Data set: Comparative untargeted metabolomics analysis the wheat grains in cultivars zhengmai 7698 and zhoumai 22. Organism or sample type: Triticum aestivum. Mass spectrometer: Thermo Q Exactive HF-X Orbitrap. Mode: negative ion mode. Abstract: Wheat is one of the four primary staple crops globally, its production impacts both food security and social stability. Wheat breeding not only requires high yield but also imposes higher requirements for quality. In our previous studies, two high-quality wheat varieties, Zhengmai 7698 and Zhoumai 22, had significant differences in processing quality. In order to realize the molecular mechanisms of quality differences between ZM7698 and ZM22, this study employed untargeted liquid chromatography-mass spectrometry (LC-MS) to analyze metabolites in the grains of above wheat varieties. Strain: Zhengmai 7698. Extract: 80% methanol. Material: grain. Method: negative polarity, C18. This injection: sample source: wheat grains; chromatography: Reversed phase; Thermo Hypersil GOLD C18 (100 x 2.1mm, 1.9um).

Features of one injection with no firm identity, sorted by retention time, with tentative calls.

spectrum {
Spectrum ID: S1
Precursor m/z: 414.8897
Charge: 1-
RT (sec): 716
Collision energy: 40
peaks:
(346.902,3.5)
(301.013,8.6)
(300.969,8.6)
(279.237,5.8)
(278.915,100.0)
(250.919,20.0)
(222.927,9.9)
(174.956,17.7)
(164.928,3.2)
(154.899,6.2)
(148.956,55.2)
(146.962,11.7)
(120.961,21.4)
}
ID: Reads as inorganic or metal-containing ion. (p = 0.80)

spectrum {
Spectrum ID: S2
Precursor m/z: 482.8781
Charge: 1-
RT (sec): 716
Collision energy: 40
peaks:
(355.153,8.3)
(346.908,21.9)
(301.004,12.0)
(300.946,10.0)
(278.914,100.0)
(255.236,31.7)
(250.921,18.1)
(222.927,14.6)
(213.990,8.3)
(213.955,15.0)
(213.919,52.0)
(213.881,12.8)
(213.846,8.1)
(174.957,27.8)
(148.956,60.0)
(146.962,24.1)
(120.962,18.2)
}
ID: Reads as inorganic or metal-containing ion. (p = 0.80)

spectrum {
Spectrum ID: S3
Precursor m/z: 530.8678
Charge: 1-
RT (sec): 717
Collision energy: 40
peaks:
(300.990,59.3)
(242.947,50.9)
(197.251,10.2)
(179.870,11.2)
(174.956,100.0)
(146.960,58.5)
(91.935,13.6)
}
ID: Reads as inorganic or metal-containing ion. (p = 0.80)

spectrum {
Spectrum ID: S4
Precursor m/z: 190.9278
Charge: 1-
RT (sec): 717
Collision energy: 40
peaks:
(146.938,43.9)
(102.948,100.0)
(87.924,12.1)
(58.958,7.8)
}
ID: Reads as inorganic or metal-containing ion. (p = 0.80)

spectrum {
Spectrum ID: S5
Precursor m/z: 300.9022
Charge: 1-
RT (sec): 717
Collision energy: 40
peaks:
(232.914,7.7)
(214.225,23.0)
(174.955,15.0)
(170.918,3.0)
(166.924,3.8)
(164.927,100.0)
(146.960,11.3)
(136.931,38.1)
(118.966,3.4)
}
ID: Reads as inorganic or metal-containing ion. (p = 0.80)

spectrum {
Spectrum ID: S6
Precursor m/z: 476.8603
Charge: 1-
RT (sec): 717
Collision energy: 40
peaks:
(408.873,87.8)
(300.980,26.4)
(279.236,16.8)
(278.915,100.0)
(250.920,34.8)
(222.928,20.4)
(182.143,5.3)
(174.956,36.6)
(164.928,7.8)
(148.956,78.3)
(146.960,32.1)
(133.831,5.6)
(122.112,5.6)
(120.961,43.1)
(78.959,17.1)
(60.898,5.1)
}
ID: Reads as inorganic or metal-containing ion. (p = 0.80)

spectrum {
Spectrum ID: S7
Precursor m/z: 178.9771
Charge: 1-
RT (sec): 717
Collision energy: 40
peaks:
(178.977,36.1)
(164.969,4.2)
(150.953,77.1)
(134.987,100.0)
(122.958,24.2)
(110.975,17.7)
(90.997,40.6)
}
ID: Reads as inorganic or metal-containing ion. (p = 0.80) The spectrum may be mixed.

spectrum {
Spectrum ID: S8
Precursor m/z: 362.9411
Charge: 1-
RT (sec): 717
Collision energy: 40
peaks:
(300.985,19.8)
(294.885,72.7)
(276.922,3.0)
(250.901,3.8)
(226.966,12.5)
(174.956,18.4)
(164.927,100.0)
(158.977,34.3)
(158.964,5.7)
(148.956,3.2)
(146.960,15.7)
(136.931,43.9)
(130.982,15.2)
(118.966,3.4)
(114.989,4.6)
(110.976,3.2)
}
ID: Reads as inorganic or metal-containing ion. (p = 0.80) The spectrum may be mixed.

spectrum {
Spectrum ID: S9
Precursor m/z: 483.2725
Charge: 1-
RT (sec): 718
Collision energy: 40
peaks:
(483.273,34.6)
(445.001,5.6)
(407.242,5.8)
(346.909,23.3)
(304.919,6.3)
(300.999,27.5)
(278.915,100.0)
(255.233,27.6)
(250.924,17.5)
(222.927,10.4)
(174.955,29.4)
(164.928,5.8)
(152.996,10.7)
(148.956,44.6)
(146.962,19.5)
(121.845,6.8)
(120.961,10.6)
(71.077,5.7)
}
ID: The ion is C22H44O9P-. Much of the strong signal is not assigned to this ion. The spectrum may be mixed.

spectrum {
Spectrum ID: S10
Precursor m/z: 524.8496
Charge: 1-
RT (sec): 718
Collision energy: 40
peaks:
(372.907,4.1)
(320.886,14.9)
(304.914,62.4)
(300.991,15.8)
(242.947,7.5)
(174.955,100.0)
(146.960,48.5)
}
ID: Reads as inorganic or metal-containing ion. (p = 0.80)

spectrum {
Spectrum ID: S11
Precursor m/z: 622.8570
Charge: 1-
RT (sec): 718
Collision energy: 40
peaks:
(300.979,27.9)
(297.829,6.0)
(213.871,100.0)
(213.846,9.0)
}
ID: Reads as inorganic or metal-containing ion. (p = 0.65)

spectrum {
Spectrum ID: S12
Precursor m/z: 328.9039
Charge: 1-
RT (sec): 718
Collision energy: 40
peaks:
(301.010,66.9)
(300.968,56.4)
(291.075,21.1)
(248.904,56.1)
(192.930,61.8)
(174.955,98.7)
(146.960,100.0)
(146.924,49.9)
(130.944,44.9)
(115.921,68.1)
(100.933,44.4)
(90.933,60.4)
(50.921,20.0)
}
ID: Reads as inorganic or metal-containing ion. (p = 0.80)

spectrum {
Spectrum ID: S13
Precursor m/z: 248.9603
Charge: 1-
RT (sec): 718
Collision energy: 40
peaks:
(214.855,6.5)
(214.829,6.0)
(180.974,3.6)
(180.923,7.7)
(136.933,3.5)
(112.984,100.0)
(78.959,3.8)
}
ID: Reads as inorganic or metal-containing ion. (p = 0.80)

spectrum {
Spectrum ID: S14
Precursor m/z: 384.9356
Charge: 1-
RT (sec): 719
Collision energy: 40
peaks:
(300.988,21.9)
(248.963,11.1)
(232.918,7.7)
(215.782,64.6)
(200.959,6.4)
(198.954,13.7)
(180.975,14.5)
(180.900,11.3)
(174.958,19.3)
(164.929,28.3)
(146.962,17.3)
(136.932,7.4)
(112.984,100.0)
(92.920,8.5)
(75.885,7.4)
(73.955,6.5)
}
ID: Reads as inorganic or metal-containing ion. (p = 0.65)

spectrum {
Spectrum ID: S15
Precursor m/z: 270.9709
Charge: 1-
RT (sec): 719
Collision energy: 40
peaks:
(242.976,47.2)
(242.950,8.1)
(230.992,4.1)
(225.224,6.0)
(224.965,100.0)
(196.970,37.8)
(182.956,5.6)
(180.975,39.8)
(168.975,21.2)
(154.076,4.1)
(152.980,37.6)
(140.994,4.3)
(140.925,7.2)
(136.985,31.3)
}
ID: Reads as inorganic or metal-containing ion. (p = 0.80)

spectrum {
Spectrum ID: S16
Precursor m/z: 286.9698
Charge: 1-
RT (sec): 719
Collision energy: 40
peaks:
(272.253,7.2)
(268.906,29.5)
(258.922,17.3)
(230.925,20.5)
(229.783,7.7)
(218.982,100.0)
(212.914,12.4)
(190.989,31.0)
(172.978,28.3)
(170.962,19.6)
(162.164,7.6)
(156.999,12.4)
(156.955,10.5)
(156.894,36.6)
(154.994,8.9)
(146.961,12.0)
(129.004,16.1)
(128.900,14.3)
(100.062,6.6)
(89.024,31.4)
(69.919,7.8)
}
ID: Reads as inorganic or metal-containing ion. (p = 0.80)
